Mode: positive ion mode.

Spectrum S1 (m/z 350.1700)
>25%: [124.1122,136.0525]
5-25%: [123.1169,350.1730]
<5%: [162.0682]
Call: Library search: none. Formula candidates: C13H30NNaO6P+ 0.26; C17H24N3O5+ 0.09. Low-mass fragments fit 124.1122 C8H14N+, 123.1169 C9H15+. Retention time: 264 s.

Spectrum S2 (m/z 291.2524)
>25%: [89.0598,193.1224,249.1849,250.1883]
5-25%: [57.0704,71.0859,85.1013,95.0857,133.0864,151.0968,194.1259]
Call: Ion formula C16H35O4+; adduct and structure open. Much of the strong signal is not assigned to this ion. Retention time: 264 s.

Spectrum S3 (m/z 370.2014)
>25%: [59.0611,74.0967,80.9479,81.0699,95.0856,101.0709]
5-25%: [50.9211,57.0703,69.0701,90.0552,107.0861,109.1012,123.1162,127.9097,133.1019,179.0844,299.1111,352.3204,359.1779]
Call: Tentative composition C22H28NO4+. A better scan would help confirm this. Retention time: 262 s.

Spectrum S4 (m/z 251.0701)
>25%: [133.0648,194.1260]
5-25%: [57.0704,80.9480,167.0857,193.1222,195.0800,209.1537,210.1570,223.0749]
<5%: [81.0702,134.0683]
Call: Ion formula C16H11O3+; adduct and structure open. Retention time: 262 s.

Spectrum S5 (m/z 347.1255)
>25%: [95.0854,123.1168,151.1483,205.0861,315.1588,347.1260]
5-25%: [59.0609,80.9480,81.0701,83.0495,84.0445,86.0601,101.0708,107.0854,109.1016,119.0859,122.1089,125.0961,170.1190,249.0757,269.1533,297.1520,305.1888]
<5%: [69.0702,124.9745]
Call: Ion formula C20H20NaO4+; adduct and structure open. Another ion of the same compound would help confirm this. Retention time: 262 s.

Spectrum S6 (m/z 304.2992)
>25%: [91.0543 [C7H7+],212.2374 [C14H30N+ (C7H8 lost)],304.2995 [C21H38N+ (precursor)]]
5-25%: [58.0656 [C3H8N+]]
Call: Likely Benzododecinium, CCCCCCCCCCCC[N+](C)(C)Cc1ccccc1 or a close isomer (C21H38N, [M]+). Class: Benzene and substituted derivatives. Retention time: 260 s.
Possible structures for C21H38N [M]+ (probability): 70% Benzododecinium, CCCCCCCCCCCC[N+](C)(C)Cc1ccccc1; 30% not listed

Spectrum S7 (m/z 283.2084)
>25%: [283.2087 [C17H31OS+ (precursor)]]
5-25%: [57.0703 [C4H9+],69.0702 [C5H9+],81.0700 [C6H9+],83.0857 [C6H11+],95.0856 [C7H11+],109.1012 [C8H13+],121.1014 [C9H13+],123.1169 [C9H15+],135.1171 [C10H15+],137.1325 [C10H17+],149.1325 [C11H17+],227.1279,233.2269 [C17H29+ (H2OS lost)]]
<5%: [67.0546 [C5H7+],71.0860 [C5H11+],77.0060 [C2H5OS+],89.0598,93.0700 [C7H9+],97.1013 [C7H13+],107.0853 [C8H11+],111.1170 [C8H15+],133.1012 [C10H13+],151.1483 [C11H19+],163.1482 [C12H19+],177.1641 [C13H21+],181.0856,265.2165]
Call: Tentative composition C17H31OS+. Retention time: 266 s.

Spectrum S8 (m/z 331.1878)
>25%: [331.1879 [C18H28NaO4+ (precursor)]]
5-25%: [71.0494 [C4H7O+],81.0703 [C6H9+],91.0542 [C7H7+],95.0855 [C7H11+],109.1012 [C8H13+],149.0598 [C9H9O2+],189.1118 [C9H17O4+],245.1743 [C13H25O4+ (C5H3Na lost)],270.2418,284.2936,289.1531]
<5%: [57.0703 [C4H9+],58.0657,69.0701 [C5H9+],80.9480,83.0854 [C6H11+],87.0265,93.0698 [C7H9+],109.0641 [C7H9O+],121.1015 [C9H13+],123.1170 [C9H15+],133.1007 [C10H13+],135.1169 [C10H15+],240.2701,277.2161,290.1567,306.7067]
Call: Ion C18H28NaO4+, likely [M+Na]+ of C18H28O4; structure open. Retention time: 259 s.
Possible structures for C18H28O4 [M+Na]+ (probability): 33% 5-O-Methylembelin, CCCCCCCCCCCC1=C(O)C(=O)C=C(OC)C1=O; 3% 3-dodecyl-2,5-dihydroxycyclohexa-2,5-diene-1,4-dione, CCCCCCCCCCCCC1=C(O)C(=O)C=C(O)C1=O; 64% not listed

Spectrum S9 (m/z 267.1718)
>25%: [98.9842 [H4O4P+]]
5-25%: [57.0704 [C4H9+ (*CCCC)],155.0470 [C4H12O4P+],155.0703,211.1329]
<5%: [193.1227]
Call: Likely Tributyl phosphate, CCCCOP(=O)(OCCCC)OCCCC (C12H27O4P, [M+H]+). Class: Organic phosphoric acids and derivatives. Retention time: 259 s.
Possible structures for C12H27O4P [M+H]+ (probability): 90% Tributyl phosphate, CCCCOP(=O)(OCCCC)OCCCC; 10% not listed

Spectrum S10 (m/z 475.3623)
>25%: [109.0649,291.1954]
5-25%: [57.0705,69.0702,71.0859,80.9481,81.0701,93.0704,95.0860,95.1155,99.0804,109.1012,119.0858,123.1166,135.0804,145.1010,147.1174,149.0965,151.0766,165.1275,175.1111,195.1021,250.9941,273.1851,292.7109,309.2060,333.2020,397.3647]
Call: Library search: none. Formula candidates: C26H51O7+ 0.29. Low-mass fragments fit 165.1275 C11H17O+, 149.0965 C10H13O+, 147.1174 C11H15+, 145.1010 C11H13+, 135.0804 C9H11O+, 123.1166 C9H15+, 119.0858 C9H11+, 109.1012 C8H13+, 109.0649 C7H9O+, 99.0804 C6H11O+, 95.0860 C7H11+, 93.0704 C7H9+, 81.0701 C6H9+, 71.0859 C5H11+, 69.0702 C5H9+, 57.0705 C4H9+. Retention time: 264 s.

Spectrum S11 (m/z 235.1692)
>25%: [235.1693 [C15H23O2+ (precursor)]]
5-25%: [57.0704 [C4H9+],179.1069 [C11H15O2+ (C4H8 lost)]]
<5%: [52.9756,59.9009,81.0704 [C6H9+],82.9452,95.0857 [C7H11+],105.0696 [C8H9+],107.0853 [C8H11+],119.0854 [C9H11+],176.1437,192.1117,193.1007]
Call: Tentatively 3,5-Ditert-butyl-4-hydroxybenzaldehyde, CC(C)(C)c1cc(C=O)cc(C(C)(C)C)c1O or a related isomer (C15H22O2, [M+H]+). Retention time: 261 s.
Possible structures for C15H22O2 [M+H]+ (probability): 42% 3,5-Ditert-butyl-4-hydroxybenzaldehyde, CC(C)(C)c1cc(C=O)cc(C(C)(C)C)c1O; 6% 3,5-Di-tert-butylsalicylaldehyde, CC(C)(C)c1cc(C=O)c(O)c(C(C)(C)C)c1; 52% not listed

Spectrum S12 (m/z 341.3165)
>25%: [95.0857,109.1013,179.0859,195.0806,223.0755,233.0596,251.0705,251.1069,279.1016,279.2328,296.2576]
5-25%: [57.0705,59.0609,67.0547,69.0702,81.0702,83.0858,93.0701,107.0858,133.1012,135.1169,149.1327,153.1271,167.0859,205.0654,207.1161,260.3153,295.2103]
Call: Tentative composition C20H41N2O2+. A better scan would help confirm this. Much of the strong signal is not assigned to this ion. Retention time: 263 s.

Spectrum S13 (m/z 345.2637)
>25%: [57.0705 [C4H9+],59.0608,91.0544 [C7H7+],101.0710,277.2157 [C18H29O2+ (CH8O3 lost)]]
5-25%: [60.0448,67.0547 [C5H7+],69.0704 [C5H9+],71.0859 [C5H11+],81.0700 [C6H9+],81.1056,83.0856 [C6H11+],93.0700 [C7H9+],95.0856 [C7H11+],99.0805 [C6H11O+],107.0855 [C8H11+],109.1013 [C8H13+],113.0602 [C6H9O2+],119.0856 [C9H11+],121.1012 [C9H13+],123.1170 [C9H15+],135.1162 [C10H15+],175.1493 [C13H19+],213.9246,231.2110 [C17H27+],249.2213 [C17H29O+ (C2H8O4 lost)],305.1900]
Call: Ion C19H37O5+, likely [M+H]+ of C19H36O5; structure open. Retention time: 257 s.

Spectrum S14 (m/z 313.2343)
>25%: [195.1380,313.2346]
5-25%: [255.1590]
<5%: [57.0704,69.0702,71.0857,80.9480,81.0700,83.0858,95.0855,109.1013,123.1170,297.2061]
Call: Ion formula C16H34NaO4+; adduct and structure open. Another ion of the same compound would help confirm this. Retention time: 263 s.

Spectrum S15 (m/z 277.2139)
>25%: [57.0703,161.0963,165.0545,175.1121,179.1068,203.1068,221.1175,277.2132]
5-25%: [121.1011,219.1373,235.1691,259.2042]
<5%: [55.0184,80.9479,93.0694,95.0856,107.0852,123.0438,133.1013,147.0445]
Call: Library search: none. Formula: undetermined. Low-mass fragments fit 57.0703 C4H9+. Retention time: 266 s.

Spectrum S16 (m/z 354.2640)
>25%: [59.0608,291.1954 [C18H27O3+ (C2H9NO lost)]]
5-25%: [67.0547 [C5H7+],69.0704 [C5H9+],81.0701 [C6H9+],93.0703 [C7H9+],95.0857 [C7H11+],107.0854 [C8H11+],109.1014 [C8H13+],121.1017 [C9H13+],123.1172 [C9H15+],151.1485 [C11H19+],153.0913 [C9H13O2+],165.0914 [C10H13O2+],171.1024 [C9H15O3+],245.1906 [C17H25O+],292.1991,308.9005]
<5%: [119.0858 [C9H11+],123.0805 [C8H11O+],133.1016 [C10H13+],135.0815 [C9H11O+],179.1073 [C11H15O2+],245.2272 [C18H29+],309.2051 [C18H29O4+ (C2H7N lost)]]
Call: Ion C20H36NO4+, likely [M+NH4]+ of C20H32O4; structure open. Retention time: 259 s.

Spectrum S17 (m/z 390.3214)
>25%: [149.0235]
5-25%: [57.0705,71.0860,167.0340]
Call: Ion C21H44NO5+, likely [M+NH4]+ of C21H40O5; structure open. Retention time: 258 s.

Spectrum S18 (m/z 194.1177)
>25%: [135.0442 [C8H7O2+ (C3H9N lost)],194.1177 [C11H16NO2+ (precursor)]]
5-25%: [58.0656 [C3H8N+]]
<5%: [107.0492 [C7H7O+ (C4H9NO lost)]]
Call: Ion C11H16NO2+, likely [M]+ of C11H16NO2; structure open. Retention time: 258 s.
Possible structures for C11H16NO2 [M]+ (probability): 57% (4-carboxyphenyl)methyl-trimethylazanium, C[N+](C)(C)Cc1ccc(C(=O)O)cc1; 6% (3-carboxyphenyl)methyl-trimethylazanium, C[N+](C)(C)Cc1cccc(C(=O)O)c1; 37% not listed

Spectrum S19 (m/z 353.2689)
>25%: [57.0704 [C4H9+],81.0701 [C6H9+],89.0598,95.0856 [C7H11+],109.1014 [C8H13+],138.0495,183.1381 [C11H19O2+]]
5-25%: [67.0545 [C5H7+],69.0703 [C5H9+],71.0858 [C5H11+],85.1012 [C6H13+],107.0855 [C8H11+],123.1170 [C9H15+],124.1120,133.0858,135.1167 [C10H15+],139.0529,153.1277 [C10H17O+],169.1228 [C10H17O2+],169.1588 [C11H21O+],182.1178,195.1232,200.1281,251.2373 [C17H31O+],279.2321 [C18H31O2+ (C3H6O2 lost)],312.2535,335.2783,353.2676 [C21H37O4+ (precursor)]]
Call: Ion formula C21H37O4+; adduct and structure open. A better scan would help confirm this. Retention time: 264 s.

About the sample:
Source given for the study: environmental samples
MS platform: Q Exactive
Preparation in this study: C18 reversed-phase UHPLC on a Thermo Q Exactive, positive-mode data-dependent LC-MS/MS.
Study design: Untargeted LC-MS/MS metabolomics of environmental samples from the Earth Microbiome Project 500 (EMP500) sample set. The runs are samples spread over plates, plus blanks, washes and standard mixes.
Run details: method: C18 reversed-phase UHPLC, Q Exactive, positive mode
Dataset: EMP 500 Metabolomics
Tags: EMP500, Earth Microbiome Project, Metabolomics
